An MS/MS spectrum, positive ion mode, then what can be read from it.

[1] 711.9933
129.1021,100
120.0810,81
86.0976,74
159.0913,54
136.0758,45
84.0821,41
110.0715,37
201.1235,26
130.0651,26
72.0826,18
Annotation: Fragments with one fitting formula: 159.0913 C10H11N2+, 136.0758 C8H10NO+, 130.0651 C9H8N+, 129.1021 C6H13N2O+, 120.0810 C8H10N+, 110.0715 C5H8N3+. Possible markers: 159.0913 (tryptophan immonium), 136.0758 (tyrosine immonium), 130.0651 (indole methylene). Retention 5.0 min.

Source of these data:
Sample origin: Rattus sp.
Acquired on: maXis
Preparation in this study: C18 reversed-phase UHPLC with Bruker maXis Impact, positive polarity LC-MS/MS.
Material: pelvic floor muscle
Extract: dilution 1X
Dataset: Rat Pelvic Floor Muscles Test Dataset Upload 2
